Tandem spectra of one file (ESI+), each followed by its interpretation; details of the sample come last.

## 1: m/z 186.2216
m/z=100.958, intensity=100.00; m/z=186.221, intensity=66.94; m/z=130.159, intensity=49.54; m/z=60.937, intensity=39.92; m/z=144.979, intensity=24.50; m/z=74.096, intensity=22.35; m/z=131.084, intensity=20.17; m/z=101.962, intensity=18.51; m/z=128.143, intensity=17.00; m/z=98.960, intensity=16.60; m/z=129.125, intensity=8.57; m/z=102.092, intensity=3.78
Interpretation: Ion formula C12H28N+; adduct and structure open. This scan alone may not settle the call. Some main peaks are unassigned, so the spectrum may be mixed. Retention time: 21.0 min.

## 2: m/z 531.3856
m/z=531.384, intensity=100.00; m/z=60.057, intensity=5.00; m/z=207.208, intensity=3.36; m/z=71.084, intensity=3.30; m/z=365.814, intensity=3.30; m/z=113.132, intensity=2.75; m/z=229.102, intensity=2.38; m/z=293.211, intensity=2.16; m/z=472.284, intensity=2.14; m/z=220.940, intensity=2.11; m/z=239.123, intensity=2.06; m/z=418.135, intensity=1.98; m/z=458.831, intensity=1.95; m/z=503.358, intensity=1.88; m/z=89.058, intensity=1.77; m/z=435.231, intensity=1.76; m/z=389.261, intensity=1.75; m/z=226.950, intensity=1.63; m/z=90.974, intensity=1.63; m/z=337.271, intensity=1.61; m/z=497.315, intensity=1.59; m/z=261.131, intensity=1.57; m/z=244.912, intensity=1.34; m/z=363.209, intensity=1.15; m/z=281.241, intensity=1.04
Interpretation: Ion formula probably C27H56NaO8+. This scan alone may not settle the call. Retention time: 21.0 min.

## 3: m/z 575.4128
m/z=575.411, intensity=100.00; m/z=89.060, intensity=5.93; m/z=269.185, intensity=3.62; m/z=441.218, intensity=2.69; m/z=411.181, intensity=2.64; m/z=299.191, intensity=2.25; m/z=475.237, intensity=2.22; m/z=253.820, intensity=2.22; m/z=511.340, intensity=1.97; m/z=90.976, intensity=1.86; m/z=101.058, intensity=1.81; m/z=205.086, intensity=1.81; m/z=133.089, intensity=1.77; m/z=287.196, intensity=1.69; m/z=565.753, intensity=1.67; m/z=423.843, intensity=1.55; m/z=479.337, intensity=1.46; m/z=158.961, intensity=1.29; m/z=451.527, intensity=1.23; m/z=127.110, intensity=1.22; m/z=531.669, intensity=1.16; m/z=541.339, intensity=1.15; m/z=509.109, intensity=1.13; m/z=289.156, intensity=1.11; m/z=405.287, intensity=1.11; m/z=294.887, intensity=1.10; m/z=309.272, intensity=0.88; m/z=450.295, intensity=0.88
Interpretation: Ion formula probably C29H60NaO9+. Another ion of the same compound would help confirm this. Retention time: 21.0 min.

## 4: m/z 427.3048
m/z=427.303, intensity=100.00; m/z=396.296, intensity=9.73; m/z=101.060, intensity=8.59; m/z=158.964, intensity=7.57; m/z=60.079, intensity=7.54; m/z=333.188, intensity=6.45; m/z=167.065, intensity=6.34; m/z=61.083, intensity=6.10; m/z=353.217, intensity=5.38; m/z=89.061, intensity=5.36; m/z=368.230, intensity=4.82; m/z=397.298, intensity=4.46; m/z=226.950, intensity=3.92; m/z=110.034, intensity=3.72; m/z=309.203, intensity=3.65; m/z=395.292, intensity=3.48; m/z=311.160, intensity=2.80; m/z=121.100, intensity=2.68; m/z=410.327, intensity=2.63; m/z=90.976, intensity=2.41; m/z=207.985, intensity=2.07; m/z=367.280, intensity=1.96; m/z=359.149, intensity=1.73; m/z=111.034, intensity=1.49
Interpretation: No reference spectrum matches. No confident formula. Precursor loses C3H9N to 368.230. Fragments with one fitting formula: 110.034 C4H4N3O+, 101.060 C5H9O2+, 89.061 C4H9O2+. Retention time: 21.0 min.

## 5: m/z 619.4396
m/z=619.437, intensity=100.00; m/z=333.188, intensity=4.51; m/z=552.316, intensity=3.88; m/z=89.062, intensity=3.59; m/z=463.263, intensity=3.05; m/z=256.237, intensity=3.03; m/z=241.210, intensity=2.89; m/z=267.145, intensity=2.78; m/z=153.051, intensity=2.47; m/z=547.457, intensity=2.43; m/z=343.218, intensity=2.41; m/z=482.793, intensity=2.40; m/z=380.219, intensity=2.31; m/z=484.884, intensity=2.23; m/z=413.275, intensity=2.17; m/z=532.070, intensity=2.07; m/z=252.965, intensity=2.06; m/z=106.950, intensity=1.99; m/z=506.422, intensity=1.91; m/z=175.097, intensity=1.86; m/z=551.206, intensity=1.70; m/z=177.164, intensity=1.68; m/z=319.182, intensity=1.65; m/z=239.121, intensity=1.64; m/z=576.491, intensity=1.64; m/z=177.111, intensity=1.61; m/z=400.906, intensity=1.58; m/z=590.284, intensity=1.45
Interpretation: Ion formula probably C31H64NaO10+. Another ion of the same compound would help confirm this. Retention time: 21.0 min.

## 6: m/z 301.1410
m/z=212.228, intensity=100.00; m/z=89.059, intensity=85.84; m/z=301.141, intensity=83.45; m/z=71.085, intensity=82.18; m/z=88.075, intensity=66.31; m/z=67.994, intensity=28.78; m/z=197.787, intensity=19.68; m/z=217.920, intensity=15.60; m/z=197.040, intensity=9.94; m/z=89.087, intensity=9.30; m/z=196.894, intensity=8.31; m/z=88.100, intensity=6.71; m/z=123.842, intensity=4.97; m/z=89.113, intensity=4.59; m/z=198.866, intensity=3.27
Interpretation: Ion formula probably C16H22NaO4+. Retention time: 21.1 min.

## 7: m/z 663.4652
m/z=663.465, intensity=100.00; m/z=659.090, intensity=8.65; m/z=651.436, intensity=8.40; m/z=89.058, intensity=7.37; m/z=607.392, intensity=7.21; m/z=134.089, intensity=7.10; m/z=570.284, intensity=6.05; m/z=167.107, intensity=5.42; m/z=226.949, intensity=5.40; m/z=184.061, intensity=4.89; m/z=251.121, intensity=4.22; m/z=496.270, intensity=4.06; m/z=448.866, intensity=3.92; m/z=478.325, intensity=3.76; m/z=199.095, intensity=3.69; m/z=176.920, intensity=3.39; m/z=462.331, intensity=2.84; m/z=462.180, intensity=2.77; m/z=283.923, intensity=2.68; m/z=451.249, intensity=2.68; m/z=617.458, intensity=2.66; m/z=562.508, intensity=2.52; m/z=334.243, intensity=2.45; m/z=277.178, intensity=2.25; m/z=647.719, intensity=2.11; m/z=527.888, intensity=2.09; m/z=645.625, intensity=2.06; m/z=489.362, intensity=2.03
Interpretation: Ion formula probably C33H68NaO11+. Another ion of the same compound would help confirm this. Retention time: 21.1 min.

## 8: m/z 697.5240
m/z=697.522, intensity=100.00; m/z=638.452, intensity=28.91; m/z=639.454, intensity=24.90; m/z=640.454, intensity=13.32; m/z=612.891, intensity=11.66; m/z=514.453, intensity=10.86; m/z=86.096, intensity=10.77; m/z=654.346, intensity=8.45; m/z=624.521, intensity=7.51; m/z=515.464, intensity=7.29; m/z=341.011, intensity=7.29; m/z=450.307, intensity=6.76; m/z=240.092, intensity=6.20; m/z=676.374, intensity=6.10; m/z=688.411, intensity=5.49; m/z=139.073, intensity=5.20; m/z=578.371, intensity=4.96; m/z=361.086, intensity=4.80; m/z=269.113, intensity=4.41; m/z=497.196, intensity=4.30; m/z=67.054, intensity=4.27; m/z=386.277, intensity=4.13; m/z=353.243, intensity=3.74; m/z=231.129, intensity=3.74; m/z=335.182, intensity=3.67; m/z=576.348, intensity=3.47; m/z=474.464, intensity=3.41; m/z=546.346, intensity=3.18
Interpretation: C37H75N2NaO6P+; most likely C37H75N2O6P as [M+Na]+. No structure assigned. Retention time: 21.1 min.

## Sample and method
Organism: Homo sapiens
Acquired on: 6540 Q-TOF LC/MS
Study design: Human MAIT cells from healthy donors were stimulated for 16 h with cytokines (IL-12/IL-18), anti-CD3/CD28 antibodies or both, and compared with unstimulated cells. The study asks how TCR-dependent and TCR-independent stimulation change the intracellular metabolome.
This injection: time: 16 h; material: MAIT cells (CD161+ TCR Va7.2+), intracellular extract; treatment: IL-12/IL-18 plus anti-CD3/CD28
Title: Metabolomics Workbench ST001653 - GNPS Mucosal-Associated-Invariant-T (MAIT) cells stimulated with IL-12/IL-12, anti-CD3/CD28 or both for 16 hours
